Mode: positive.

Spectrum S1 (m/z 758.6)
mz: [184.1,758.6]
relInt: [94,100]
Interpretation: Tentative composition C43H85NO7P+. This scan alone may not settle the call. Retention 1.7 min.

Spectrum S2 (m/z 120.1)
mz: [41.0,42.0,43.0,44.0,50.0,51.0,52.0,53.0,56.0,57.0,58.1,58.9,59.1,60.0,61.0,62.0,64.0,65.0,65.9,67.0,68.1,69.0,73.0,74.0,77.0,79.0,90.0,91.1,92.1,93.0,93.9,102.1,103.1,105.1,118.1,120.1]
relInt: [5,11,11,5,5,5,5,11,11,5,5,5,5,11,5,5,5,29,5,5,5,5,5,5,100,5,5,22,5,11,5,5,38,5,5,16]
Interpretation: Tentative composition C5H14NS+. This spectrum alone may not be enough to confirm it. Retention 0.6 min.

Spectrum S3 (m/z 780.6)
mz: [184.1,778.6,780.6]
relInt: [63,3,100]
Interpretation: Tentative composition C45H83NO7P+. This scan alone may not settle the call. Retention 0.8 min.

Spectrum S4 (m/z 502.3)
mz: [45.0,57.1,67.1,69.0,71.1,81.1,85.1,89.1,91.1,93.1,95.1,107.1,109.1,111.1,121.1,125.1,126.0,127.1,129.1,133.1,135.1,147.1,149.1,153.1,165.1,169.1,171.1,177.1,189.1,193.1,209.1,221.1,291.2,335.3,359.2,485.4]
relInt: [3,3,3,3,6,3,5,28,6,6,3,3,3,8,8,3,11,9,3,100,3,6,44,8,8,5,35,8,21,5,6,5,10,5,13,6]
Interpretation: Tentative composition C30H48NO3S+. Retention 0.6 min.

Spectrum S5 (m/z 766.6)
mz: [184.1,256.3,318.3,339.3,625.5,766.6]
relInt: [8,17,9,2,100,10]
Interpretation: Tentative composition C44H81NO7P+. Retention 0.8 min.

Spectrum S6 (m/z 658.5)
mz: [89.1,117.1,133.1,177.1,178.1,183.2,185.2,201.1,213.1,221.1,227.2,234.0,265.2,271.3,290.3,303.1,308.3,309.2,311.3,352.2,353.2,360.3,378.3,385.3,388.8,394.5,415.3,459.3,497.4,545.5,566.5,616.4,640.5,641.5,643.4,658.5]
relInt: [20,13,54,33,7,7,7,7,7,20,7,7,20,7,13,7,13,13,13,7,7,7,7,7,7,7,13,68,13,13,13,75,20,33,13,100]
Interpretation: Tentative composition C41H72NO5+. This spectrum alone may not be enough to confirm it. Retention 0.7 min.

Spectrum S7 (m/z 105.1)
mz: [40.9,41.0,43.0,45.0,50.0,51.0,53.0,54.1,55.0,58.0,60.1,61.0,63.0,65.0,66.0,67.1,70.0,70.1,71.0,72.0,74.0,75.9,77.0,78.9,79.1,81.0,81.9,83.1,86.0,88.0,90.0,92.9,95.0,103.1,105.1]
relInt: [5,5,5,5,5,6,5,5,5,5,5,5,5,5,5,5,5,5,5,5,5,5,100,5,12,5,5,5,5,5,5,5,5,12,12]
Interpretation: Tentative composition C5H13S+. This scan alone may not settle the call. Retention 0.6 min.
Possible structures for C5H12S [M+H]+ (probability): 3-Methyl-1-butanethiol, CC(C)CCS, p=17% | 1-Pentanethiol, CCCCCS, p=8% | 2-Methyl-1-butanethiol, CCC(C)CS, p=3% | other, p=72%

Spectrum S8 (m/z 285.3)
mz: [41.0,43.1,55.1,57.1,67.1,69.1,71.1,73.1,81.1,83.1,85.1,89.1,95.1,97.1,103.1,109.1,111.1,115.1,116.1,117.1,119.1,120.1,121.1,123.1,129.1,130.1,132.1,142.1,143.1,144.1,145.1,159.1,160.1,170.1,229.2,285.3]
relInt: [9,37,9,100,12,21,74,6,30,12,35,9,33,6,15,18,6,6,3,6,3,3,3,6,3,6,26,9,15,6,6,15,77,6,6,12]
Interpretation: Tentative composition C16H33N2O2+. Retention 0.7 min.

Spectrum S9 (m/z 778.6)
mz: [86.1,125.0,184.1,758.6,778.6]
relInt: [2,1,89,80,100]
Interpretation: Tentative composition C43H82NNaO7P+. Another ion of the same compound would help confirm this. Retention 0.8 min.

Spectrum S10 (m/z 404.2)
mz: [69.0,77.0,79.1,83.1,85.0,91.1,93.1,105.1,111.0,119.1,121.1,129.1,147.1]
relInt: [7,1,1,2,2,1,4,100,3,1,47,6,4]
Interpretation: Tentative composition C19H34NO8+. This spectrum alone may not be enough to confirm it. Retention 0.6 min.

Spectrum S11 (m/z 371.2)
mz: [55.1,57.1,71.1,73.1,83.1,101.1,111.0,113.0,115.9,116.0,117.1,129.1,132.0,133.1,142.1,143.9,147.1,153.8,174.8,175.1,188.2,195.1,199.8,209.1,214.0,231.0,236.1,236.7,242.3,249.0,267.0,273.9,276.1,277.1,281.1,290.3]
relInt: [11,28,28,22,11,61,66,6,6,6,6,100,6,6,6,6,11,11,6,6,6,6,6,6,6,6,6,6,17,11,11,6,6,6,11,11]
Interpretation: Tentative composition C20H35O6+. Retention 1.3 min.

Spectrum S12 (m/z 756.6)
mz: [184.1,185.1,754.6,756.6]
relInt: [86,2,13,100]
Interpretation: Tentative composition C43H83NO7P+. This scan alone may not settle the call. Retention 0.8 min.

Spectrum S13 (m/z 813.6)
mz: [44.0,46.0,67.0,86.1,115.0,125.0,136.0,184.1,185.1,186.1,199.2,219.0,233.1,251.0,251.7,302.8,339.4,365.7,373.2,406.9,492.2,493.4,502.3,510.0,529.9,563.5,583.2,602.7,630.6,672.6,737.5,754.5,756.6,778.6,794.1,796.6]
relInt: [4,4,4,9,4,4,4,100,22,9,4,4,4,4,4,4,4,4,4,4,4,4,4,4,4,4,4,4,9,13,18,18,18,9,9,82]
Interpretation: Tentative composition C46H90N2O7P+. Retention 0.8 min.

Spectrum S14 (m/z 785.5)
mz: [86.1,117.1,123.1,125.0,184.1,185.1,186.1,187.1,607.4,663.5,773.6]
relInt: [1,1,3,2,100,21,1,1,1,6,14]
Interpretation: Tentative composition C45H79NaO7P+. Another ion of the same compound would help confirm this. Retention 0.9 min.

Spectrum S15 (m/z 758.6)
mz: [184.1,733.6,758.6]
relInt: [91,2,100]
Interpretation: Tentative composition C43H85NO7P+. This scan alone may not settle the call. Retention 1.7 min.

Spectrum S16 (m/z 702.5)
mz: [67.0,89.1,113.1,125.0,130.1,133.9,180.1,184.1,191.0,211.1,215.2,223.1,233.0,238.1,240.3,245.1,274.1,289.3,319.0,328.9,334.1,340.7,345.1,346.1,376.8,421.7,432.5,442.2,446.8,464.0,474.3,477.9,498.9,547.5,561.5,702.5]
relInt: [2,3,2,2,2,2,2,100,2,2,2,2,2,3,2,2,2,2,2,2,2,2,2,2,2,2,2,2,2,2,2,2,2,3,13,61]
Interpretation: Tentative composition C39H77NO7P+. This scan alone may not settle the call. Retention 1.1 min.

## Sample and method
Sample origin: Homo sapiens
Mass spectrometer: ABI Sciex 6600 TripleTOF
Strain: MCF-7
Material: breast cancer cells
Genotype: wild type
Sample: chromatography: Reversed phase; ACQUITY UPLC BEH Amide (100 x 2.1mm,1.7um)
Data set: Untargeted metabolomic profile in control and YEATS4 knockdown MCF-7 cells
